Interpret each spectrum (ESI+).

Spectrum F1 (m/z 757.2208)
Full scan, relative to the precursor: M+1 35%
(287.104 89%) C20H15O2+
(433.040 100%) C19H13O12+
(449.019 5%) C15H13O16+
(594.917 18%)
Best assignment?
Tentatively cyanidin 3-O-rutinoside 5-O-glucoside, CC1OC(OCC2OC(Oc3cc4c(OC5OC(CO)C(O)C(O)C5O)cc(O)cc4[o+]c3-c3ccc(O)c(O)c3)C(O)C(O)C2O)C(O)C(O)C1O or a related isomer (C33H41O20, [M]+). This scan alone may not settle the call. Observed at 1751 s. Energy setting: 35.
Chance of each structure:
  cyanidin 3-O-rutinoside 5-O-glucoside, CC1OC(OCC2OC(Oc3cc4c(OC5OC(CO)C(O)C(O)C5O)cc(O)cc4[o+]c3-c3ccc(O)c(O)c3)C(O)C(O)C2O)C(O)C(O)C1O as [M]+: 4%
  Cyanidin 3-(2G-glucosylrutinoside), CC1OC(OCC2OC(Oc3cc4c(O)cc(O)cc4[o+]c3-c3ccc(O)c(O)c3)C(OC3OC(CO)C(O)C(O)C3O)C(O)C2O)C(O)C(O)C1O as [M]+: 3%
  CC1OC(Oc2cc(O)c3c(=O)c(OC4OC(CO)C(O)C(O)C4OC4OC(CO)C(O)C(O)C4O)c(-c4ccc(O)cc4)oc3c2)C(O)C(O)C1O as [M+H]+: 3%
  something else: 90%

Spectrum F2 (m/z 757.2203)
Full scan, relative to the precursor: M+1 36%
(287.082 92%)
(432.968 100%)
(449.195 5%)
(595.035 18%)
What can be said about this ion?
Best ion formula, uncertain: C33H41O20+. This scan alone may not settle the call. Some main peaks are unassigned, so the spectrum may be mixed. Observed at 1752 s. Energy setting: 35.

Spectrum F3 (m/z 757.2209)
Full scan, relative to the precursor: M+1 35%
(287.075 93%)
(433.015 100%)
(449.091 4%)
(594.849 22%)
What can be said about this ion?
Best ion formula, uncertain: C33H41O20+. This scan alone may not settle the call. Some main peaks are unassigned, so the spectrum may be mixed. Observed at 1753 s. Energy setting: 35.

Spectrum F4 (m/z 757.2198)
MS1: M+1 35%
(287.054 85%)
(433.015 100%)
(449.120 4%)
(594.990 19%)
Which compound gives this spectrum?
Best ion formula, uncertain: C33H41O20+. Some main peaks are unassigned, so the spectrum may be mixed. Observed at 1754 s. Energy setting: 35.

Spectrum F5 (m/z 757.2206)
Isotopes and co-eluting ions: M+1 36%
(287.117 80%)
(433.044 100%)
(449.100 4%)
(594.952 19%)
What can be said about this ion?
Tentatively cyanidin 3-O-rutinoside 5-O-glucoside, CC1OC(OCC2OC(Oc3cc4c(OC5OC(CO)C(O)C(O)C5O)cc(O)cc4[o+]c3-c3ccc(O)c(O)c3)C(O)C(O)C2O)C(O)C(O)C1O or a related isomer (C33H41O20, [M]+). This scan alone may not settle the call. Observed at 1754 s. Energy setting: 35.
Chance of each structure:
  cyanidin 3-O-rutinoside 5-O-glucoside, CC1OC(OCC2OC(Oc3cc4c(OC5OC(CO)C(O)C(O)C5O)cc(O)cc4[o+]c3-c3ccc(O)c(O)c3)C(O)C(O)C2O)C(O)C(O)C1O as [M]+: 4%
  Cyanidin 3-(2G-glucosylrutinoside), CC1OC(OCC2OC(Oc3cc4c(O)cc(O)cc4[o+]c3-c3ccc(O)c(O)c3)C(OC3OC(CO)C(O)C(O)C3O)C(O)C2O)C(O)C(O)C1O as [M]+: 3%
  CC1OC(Oc2cc(O)c3c(=O)c(OC4OC(CO)C(O)C(O)C4OC4OC(CO)C(O)C(O)C4O)c(-c4ccc(O)cc4)oc3c2)C(O)C(O)C1O as [M+H]+: 3%
  something else: 90%

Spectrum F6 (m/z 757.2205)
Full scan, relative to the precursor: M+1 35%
(287.115 88%) C13H19O7+
(433.047 100%) C12H17O17+
(449.047 5%)
(594.946 22%)
Best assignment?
Tentatively cyanidin 3-O-rutinoside 5-O-glucoside, CC1OC(OCC2OC(Oc3cc4c(OC5OC(CO)C(O)C(O)C5O)cc(O)cc4[o+]c3-c3ccc(O)c(O)c3)C(O)C(O)C2O)C(O)C(O)C1O or a related isomer (C33H41O20, [M]+). This scan alone may not settle the call. Observed at 1755 s. Energy setting: 35.
Chance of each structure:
  cyanidin 3-O-rutinoside 5-O-glucoside, CC1OC(OCC2OC(Oc3cc4c(OC5OC(CO)C(O)C(O)C5O)cc(O)cc4[o+]c3-c3ccc(O)c(O)c3)C(O)C(O)C2O)C(O)C(O)C1O as [M]+: 4%
  Cyanidin 3-(2G-glucosylrutinoside), CC1OC(OCC2OC(Oc3cc4c(O)cc(O)cc4[o+]c3-c3ccc(O)c(O)c3)C(OC3OC(CO)C(O)C(O)C3O)C(O)C2O)C(O)C(O)C1O as [M]+: 3%
  CC1OC(Oc2cc(O)c3c(=O)c(OC4OC(CO)C(O)C(O)C4OC4OC(CO)C(O)C(O)C4O)c(-c4ccc(O)cc4)oc3c2)C(O)C(O)C1O as [M+H]+: 3%
  something else: 90%

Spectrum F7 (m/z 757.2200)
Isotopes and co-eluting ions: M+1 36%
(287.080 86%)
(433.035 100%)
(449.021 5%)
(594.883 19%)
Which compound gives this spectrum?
Best ion formula, uncertain: C33H41O20+. This scan alone may not settle the call. Some main peaks are unassigned, so the spectrum may be mixed. Observed at 1756 s. Energy setting: 35.

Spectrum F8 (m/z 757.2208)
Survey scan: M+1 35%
(287.071 90%) C19H11O3+
(433.008 100%)
(449.104 4%) C21H21O11+
(594.902 19%)
Annotation?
Best ion formula, uncertain: C33H41O20+. This scan alone may not settle the call. Observed at 1757 s. Energy setting: 35.

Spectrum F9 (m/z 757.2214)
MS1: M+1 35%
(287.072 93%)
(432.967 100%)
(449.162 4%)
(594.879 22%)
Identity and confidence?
Best ion formula, uncertain: C33H41O20+. This scan alone may not settle the call. Some main peaks are unassigned, so the spectrum may be mixed. Observed at 1757 s. Energy setting: 35.

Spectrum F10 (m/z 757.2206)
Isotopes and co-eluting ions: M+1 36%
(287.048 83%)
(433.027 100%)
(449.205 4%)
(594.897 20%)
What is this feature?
Tentatively cyanidin 3-O-rutinoside 5-O-glucoside, CC1OC(OCC2OC(Oc3cc4c(OC5OC(CO)C(O)C(O)C5O)cc(O)cc4[o+]c3-c3ccc(O)c(O)c3)C(O)C(O)C2O)C(O)C(O)C1O or a related isomer (C33H41O20, [M]+). This scan alone may not settle the call. Observed at 1758 s. Energy setting: 35.
Chance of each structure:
  cyanidin 3-O-rutinoside 5-O-glucoside, CC1OC(OCC2OC(Oc3cc4c(OC5OC(CO)C(O)C(O)C5O)cc(O)cc4[o+]c3-c3ccc(O)c(O)c3)C(O)C(O)C2O)C(O)C(O)C1O as [M]+: 4%
  Cyanidin 3-(2G-glucosylrutinoside), CC1OC(OCC2OC(Oc3cc4c(O)cc(O)cc4[o+]c3-c3ccc(O)c(O)c3)C(OC3OC(CO)C(O)C(O)C3O)C(O)C2O)C(O)C(O)C1O as [M]+: 3%
  CC1OC(Oc2cc(O)c3c(=O)c(OC4OC(CO)C(O)C(O)C4OC4OC(CO)C(O)C(O)C4O)c(-c4ccc(O)cc4)oc3c2)C(O)C(O)C1O as [M+H]+: 3%
  something else: 90%

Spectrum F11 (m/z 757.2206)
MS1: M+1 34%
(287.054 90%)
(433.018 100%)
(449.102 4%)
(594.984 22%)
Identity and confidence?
Best ion formula, uncertain: C33H41O20+. Some main peaks are unassigned, so the spectrum may be mixed. Observed at 1759 s. Energy setting: 35.

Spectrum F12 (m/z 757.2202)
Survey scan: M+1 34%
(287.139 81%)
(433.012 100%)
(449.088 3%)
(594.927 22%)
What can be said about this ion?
Best ion formula, uncertain: C33H41O20+. This scan alone may not settle the call. Some main peaks are unassigned, so the spectrum may be mixed. Observed at 1760 s. Energy setting: 35.

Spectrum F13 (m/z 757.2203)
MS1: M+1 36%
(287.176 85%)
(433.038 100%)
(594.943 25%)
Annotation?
Best ion formula, uncertain: C33H41O20+. This scan alone may not settle the call. Some main peaks are unassigned, so the spectrum may be mixed. Observed at 1760 s. Energy setting: 35.

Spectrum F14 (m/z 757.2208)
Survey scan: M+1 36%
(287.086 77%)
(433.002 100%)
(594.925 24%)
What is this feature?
Tentatively cyanidin 3-O-rutinoside 5-O-glucoside, CC1OC(OCC2OC(Oc3cc4c(OC5OC(CO)C(O)C(O)C5O)cc(O)cc4[o+]c3-c3ccc(O)c(O)c3)C(O)C(O)C2O)C(O)C(O)C1O or a related isomer (C33H41O20, [M]+). This scan alone may not settle the call. Observed at 1761 s. Energy setting: 35.
Chance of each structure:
  cyanidin 3-O-rutinoside 5-O-glucoside, CC1OC(OCC2OC(Oc3cc4c(OC5OC(CO)C(O)C(O)C5O)cc(O)cc4[o+]c3-c3ccc(O)c(O)c3)C(O)C(O)C2O)C(O)C(O)C1O as [M]+: 4%
  Cyanidin 3-(2G-glucosylrutinoside), CC1OC(OCC2OC(Oc3cc4c(O)cc(O)cc4[o+]c3-c3ccc(O)c(O)c3)C(OC3OC(CO)C(O)C(O)C3O)C(O)C2O)C(O)C(O)C1O as [M]+: 3%
  CC1OC(Oc2cc(O)c3c(=O)c(OC4OC(CO)C(O)C(O)C4OC4OC(CO)C(O)C(O)C4O)c(-c4ccc(O)cc4)oc3c2)C(O)C(O)C1O as [M+H]+: 3%
  something else: 90%

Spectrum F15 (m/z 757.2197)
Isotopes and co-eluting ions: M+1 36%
(287.042 83%) C11H11O9+
(432.970 100%) C10H9O19+
(594.848 31%)
Which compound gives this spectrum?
Best ion formula, uncertain: C33H41O20+. This scan alone may not settle the call. Observed at 1762 s. Energy setting: 35.

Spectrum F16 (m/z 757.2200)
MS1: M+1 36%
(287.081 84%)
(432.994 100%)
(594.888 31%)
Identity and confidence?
Best ion formula, uncertain: C33H41O20+. This scan alone may not settle the call. Some main peaks are unassigned, so the spectrum may be mixed. Observed at 1763 s. Energy setting: 35.

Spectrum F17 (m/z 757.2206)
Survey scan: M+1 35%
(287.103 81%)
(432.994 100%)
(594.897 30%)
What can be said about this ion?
Best ion formula, uncertain: C33H41O20+. This scan alone may not settle the call. Some main peaks are unassigned, so the spectrum may be mixed. Observed at 1765 s. Energy setting: 35.

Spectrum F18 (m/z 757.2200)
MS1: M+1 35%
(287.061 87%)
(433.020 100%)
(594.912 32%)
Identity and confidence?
Best ion formula, uncertain: C33H41O20+. This scan alone may not settle the call. Some main peaks are unassigned, so the spectrum may be mixed. Observed at 1766 s. Energy setting: 35.

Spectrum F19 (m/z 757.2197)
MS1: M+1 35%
(287.068 80%) C19H11O3+
(433.025 100%) C15H13O15+
(594.913 34%)
Identity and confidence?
Tentatively cyanidin 3-O-rutinoside 5-O-glucoside, CC1OC(OCC2OC(Oc3cc4c(OC5OC(CO)C(O)C(O)C5O)cc(O)cc4[o+]c3-c3ccc(O)c(O)c3)C(O)C(O)C2O)C(O)C(O)C1O or a related isomer (C33H41O20, [M]+). This scan alone may not settle the call. Observed at 1766 s. Energy setting: 35.
Chance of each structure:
  cyanidin 3-O-rutinoside 5-O-glucoside, CC1OC(OCC2OC(Oc3cc4c(OC5OC(CO)C(O)C(O)C5O)cc(O)cc4[o+]c3-c3ccc(O)c(O)c3)C(O)C(O)C2O)C(O)C(O)C1O as [M]+: 4%
  Cyanidin 3-(2G-glucosylrutinoside), CC1OC(OCC2OC(Oc3cc4c(O)cc(O)cc4[o+]c3-c3ccc(O)c(O)c3)C(OC3OC(CO)C(O)C(O)C3O)C(O)C2O)C(O)C(O)C1O as [M]+: 3%
  CC1OC(Oc2cc(O)c3c(=O)c(OC4OC(CO)C(O)C(O)C4OC4OC(CO)C(O)C(O)C4O)c(-c4ccc(O)cc4)oc3c2)C(O)C(O)C1O as [M+H]+: 3%
  something else: 90%

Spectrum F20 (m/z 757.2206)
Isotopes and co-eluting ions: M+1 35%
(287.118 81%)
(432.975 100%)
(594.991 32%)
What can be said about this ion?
Best ion formula, uncertain: C33H41O20+. This scan alone may not settle the call. Some main peaks are unassigned, so the spectrum may be mixed. Observed at 1767 s. Energy setting: 35.

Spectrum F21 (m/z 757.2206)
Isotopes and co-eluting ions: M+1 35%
(287.078 76%) C12H15O8+
(432.974 100%) C10H9O19+
(594.869 30%)
Annotation?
Best ion formula, uncertain: C33H41O20+. This scan alone may not settle the call. Observed at 1768 s. Energy setting: 35.

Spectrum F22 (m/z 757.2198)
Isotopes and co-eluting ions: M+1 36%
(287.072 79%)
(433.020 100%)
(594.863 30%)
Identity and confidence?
Best ion formula, uncertain: C33H41O20+. This scan alone may not settle the call. Some main peaks are unassigned, so the spectrum may be mixed. Observed at 1769 s. Energy setting: 35.

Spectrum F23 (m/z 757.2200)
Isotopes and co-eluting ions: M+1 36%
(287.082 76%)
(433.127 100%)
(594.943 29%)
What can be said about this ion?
Best ion formula, uncertain: C33H41O20+. This scan alone may not settle the call. Some main peaks are unassigned, so the spectrum may be mixed. Observed at 1769 s. Energy setting: 35.

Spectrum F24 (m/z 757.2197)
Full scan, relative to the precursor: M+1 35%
(287.087 80%)
(433.014 100%) C11H13O18+
(594.855 30%)
What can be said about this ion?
Best ion formula, uncertain: C33H41O20+. This scan alone may not settle the call. Observed at 1770 s. Energy setting: 35.

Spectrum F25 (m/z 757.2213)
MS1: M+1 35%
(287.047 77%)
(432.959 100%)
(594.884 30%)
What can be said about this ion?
Best ion formula, uncertain: C33H41O20+. This scan alone may not settle the call. Some main peaks are unassigned, so the spectrum may be mixed. Observed at 1771 s. Energy setting: 35.

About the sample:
Listed for the study as a whole: Lotus japonicus, blank sample
Mass spectrometer: LTQ-FT (Thermo Fisher Scientific)
This injection: ecotype: MG-20; organism: Lotus japonicus; tissue: flower
Study: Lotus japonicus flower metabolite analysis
